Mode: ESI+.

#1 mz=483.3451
483.3453(100) "C29H48NaO4+ (precursor)"
315.2529(3) "C18H35O4+"
306.9945(3)
297.2415(17) "C16H34NaO3+"
283.2276(5)
200.2018(6)
147.0654(25) "C6H11O4+"
129.0550(42) "C6H9O3+"
113.1331(5) "C8H17+"
111.1172(4) "C8H15+"
111.0448(35) "C6H7O2+"
101.0604(32) "C5H9O2+"
99.1177(6) "C7H15+"
91.9332(23)
91.9271(8)
88.1128(5)
85.1020(57) "C6H13+"
83.0863(4) "C6H11+"
83.0498(5) "C5H7O+"
73.0292(4) "C3H5O2+"
71.0864(76) "C5H11+"
59.0613(16)
57.0708(59) "C4H9+"
Interpretation: [M+Na]+ of C29H48O4; a weak lead is 2-O-(8-methylnonyl) 1-O-undecyl benzene-1,2-dicarboxylate, CCCCCCCCCCCOC(=O)c1ccccc1C(=O)OCCCCCCCC(C)C or something close to it. Another ion of the same compound would help confirm this. (p = 0.51). It comes off at 605 s.

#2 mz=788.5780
756.5517(6)
185.0773(5)
184.0739(100)
125.0001(11) "C2H6O4P+"
91.9291(7)
86.0972(19) "C5H12N+"
Interpretation: Ion formula probably C43H83NO9P+. It comes off at 624 s.

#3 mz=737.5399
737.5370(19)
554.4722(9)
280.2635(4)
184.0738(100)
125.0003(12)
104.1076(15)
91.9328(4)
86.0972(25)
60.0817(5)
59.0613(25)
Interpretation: Low-mass fragments fit 104.1076 C5H14NO+, 86.0972 C5H12N+, 59.0613 C2H7N2+. It comes off at 596 s.

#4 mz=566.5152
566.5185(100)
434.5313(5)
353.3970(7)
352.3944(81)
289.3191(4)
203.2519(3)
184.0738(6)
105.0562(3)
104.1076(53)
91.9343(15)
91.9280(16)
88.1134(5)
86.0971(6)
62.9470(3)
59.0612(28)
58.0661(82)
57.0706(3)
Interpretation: Ranked ion formulas (unconfirmed): C35H68NO4+, score 0.70. Assuming C35H68NO4+: assigned ions: 352.3944 C24H50N+, 104.1076 C5H14NO+, 88.1134 C5H14N+, 86.0971 C5H12N+, 58.0661 C3H8N+, 57.0706 C4H9+. It comes off at 594 s.

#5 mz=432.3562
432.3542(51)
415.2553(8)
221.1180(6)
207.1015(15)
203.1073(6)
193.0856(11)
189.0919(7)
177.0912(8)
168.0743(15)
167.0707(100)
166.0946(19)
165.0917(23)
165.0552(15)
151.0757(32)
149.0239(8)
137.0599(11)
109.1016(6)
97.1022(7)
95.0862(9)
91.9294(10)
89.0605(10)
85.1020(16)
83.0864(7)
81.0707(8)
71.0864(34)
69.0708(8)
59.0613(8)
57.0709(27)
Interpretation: Low-mass fragments fit 109.1016 C8H13+, 97.1022 C7H13+, 95.0862 C7H11+, 89.0605 C4H9O2+, 85.1020 C6H13+, 83.0864 C6H11+, 81.0707 C6H9+, 71.0864 C5H11+, 69.0708 C5H9+, 59.0613 C2H7N2+, 57.0709 C4H9+. It comes off at 604 s.

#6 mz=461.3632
149.0236(66) "C8H5O3+"
99.1174(8) "C7H15+"
91.9314(6)
85.1020(73) "C6H13+"
71.0864(72) "C5H11+"
59.0613(100)
57.0708(55) "C4H9+"
Interpretation: Ion formula C29H49O4+; adduct and structure open. Likely class: Benzene and substituted derivatives. (p = 1.00). It comes off at 598 s.

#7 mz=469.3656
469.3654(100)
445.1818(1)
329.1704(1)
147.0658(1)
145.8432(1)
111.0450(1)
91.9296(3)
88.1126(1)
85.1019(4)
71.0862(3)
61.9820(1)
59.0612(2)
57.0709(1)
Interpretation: Low-mass fragments fit 88.1126 C5H14N+, 85.1019 C6H13+, 71.0862 C5H11+, 59.0612 C2H7N2+, 57.0709 C4H9+. It comes off at 597 s.

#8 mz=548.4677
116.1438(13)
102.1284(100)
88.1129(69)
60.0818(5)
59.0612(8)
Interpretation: Low-mass fragments fit 116.1438 C7H18N+, 102.1284 C6H16N+, 88.1129 C5H14N+, 60.0818 C3H10N+. Ranked ion formulas (unconfirmed): C34H62NO4+, score 0.84. It comes off at 607 s.

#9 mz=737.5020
554.4711(5)
184.0738(60)
125.0004(8)
104.1077(17) "C5H14NO+"
91.9317(5)
86.0972(16) "C5H12N+"
60.0817(3)
59.0613(100) "C2H7N2+"
Interpretation: Tentatively the lipid SM 34:3;O2 (C39H75N2O6P, [M+K]+). Another ion of the same compound would help confirm this. (p = 0.53). It comes off at 602 s.

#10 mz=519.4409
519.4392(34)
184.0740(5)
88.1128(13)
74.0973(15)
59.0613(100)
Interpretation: Ion formula C31H60NaO4+; adduct and structure open. Another ion of the same compound would help confirm this. Much of the strong signal is not assigned to this ion. It comes off at 595 s.

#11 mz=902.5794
826.5072(3)
660.8602(3)
626.5239(33)
625.5201(100)
339.2896(29) "C21H39O3+"
203.1804(3)
185.0762(4)
184.0738(73)
147.1171(4) "C11H15+"
135.1177(4)
133.1022(4)
125.0004(4) "C2H6O4P+"
121.1018(13) "C9H13+"
119.0865(3)
109.1017(5) "C8H13+"
107.0864(5) "C8H11+"
105.0704(6) "C8H9+"
104.1077(3)
95.0862(19) "C7H11+"
93.0705(13) "C7H9+"
91.9285(13)
91.0548(13) "C7H7+"
86.0972(21)
83.0864(13) "C6H11+"
81.0707(14) "C6H9+"
79.0551(13) "C6H7+"
69.0708(11) "C5H9+"
67.0551(15) "C5H7+"
Interpretation: Ion formula probably C47H85NO13P+. Likely class: Glycerophospholipids. A better scan would help confirm this. (p = 0.82). It comes off at 621 s.

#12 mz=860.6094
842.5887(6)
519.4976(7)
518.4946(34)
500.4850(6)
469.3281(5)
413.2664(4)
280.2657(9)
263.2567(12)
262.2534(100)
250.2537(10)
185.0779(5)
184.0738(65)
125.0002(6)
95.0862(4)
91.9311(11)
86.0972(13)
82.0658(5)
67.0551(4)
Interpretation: Low-mass fragments fit 86.0972 C5H12N+, 82.0658 C5H8N+. It comes off at 619 s.

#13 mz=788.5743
184.0739(100)
125.0003(11) "C2H6O4P+"
86.0972(17) "C5H12N+"
59.0612(7)
Interpretation: Ion formula probably C43H83NO9P+. It comes off at 597 s.

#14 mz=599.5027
599.5109(96) "C39H67O4+ (precursor)"
591.5920(7)
314.2783(8)
313.2755(46) "C19H37O3+"
133.1018(8) "C10H13+"
133.0871(8)
119.0862(12) "C9H11+"
117.0707(7) "C9H9+"
109.1019(24) "C8H13+"
107.0863(9) "C8H11+"
105.0703(34) "C8H9+"
102.1284(30)
95.0864(47) "C7H11+"
93.0708(11) "C7H9+"
91.9326(35)
91.0551(52) "C7H7+"
89.0604(15)
88.1129(100)
85.1019(27) "C6H13+"
83.0864(12) "C6H11+"
81.0706(29) "C6H9+"
79.0552(11) "C6H7+"
73.0292(26) "C3H5O2+"
71.0863(41) "C5H11+"
69.0709(11) "C5H9+"
67.0552(37) "C5H7+"
59.0613(41)
57.0708(46) "C4H9+"
Interpretation: Ion formula probably C39H67O4+. (p = 0.52). It comes off at 607 s.

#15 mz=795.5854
185.0780(6)
184.0738(100)
125.0002(11) "C2H6O4P+"
86.0972(15) "C5H12N+"
60.0816(4)
Interpretation: Likely the lipid PC 33:1;O2 (C41H80NO10P, [M+NH4]+). (p = 0.77). It comes off at 594 s.

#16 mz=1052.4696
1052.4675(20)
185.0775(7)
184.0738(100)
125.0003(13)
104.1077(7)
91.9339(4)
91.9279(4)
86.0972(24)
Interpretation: Low-mass fragments fit 104.1077 C5H14NO+, 86.0972 C5H12N+. It comes off at 614 s.

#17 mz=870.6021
870.6097(7) "C51H85NO8P+ (precursor)"
185.0774(4)
184.0738(100)
125.0002(11) "C2H6O4P+"
91.9285(4)
86.0972(20) "C5H12N+"
Interpretation: Ion formula probably C51H85NO8P+. Likely class: Glycerophospholipids. (p = 0.89). It comes off at 606 s.

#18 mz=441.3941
311.2585(5) "C19H35O3+"
241.1814(4)
147.0658(21) "C6H11O4+"
129.0552(26) "C6H9O3+"
111.0448(23) "C6H7O2+"
102.1284(5)
101.0603(28) "C5H9O2+"
88.1126(4)
87.0448(5) "C4H7O2+"
85.1020(14) "C6H13+"
83.0502(5) "C5H7O+"
71.0865(28) "C5H11+"
59.0613(100)
57.0709(28) "C4H9+"
Interpretation: Ion C27H53O4+, likely [M+H]+ of C27H52O4; structure open. Likely class: Fatty Acyls. (p = 0.90). It comes off at 614 s.
Ranked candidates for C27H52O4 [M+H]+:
  CCCCCCCCCCCCCOC(=O)CCCCC(=O)OCCCCCCCC (in silico): 14%
  other: 86%

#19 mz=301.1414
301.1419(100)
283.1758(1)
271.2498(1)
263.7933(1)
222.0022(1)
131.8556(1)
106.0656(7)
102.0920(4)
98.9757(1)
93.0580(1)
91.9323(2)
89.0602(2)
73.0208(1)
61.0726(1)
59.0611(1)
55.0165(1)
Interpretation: Low-mass fragments fit 106.0656 C7H8N+, 89.0602 C4H9O2+, 59.0611 C2H7N2+. Possible markers: 89.0602 (polyethylene glycol unit). It comes off at 590 s.

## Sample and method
Species: Homo sapiens
MS platform: Q-Exactive
Preparation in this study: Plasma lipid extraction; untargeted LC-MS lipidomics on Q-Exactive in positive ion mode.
Method: positive mode LC-MS, Q-Exactive
Clinical group: normal control
Material: plasma
Project: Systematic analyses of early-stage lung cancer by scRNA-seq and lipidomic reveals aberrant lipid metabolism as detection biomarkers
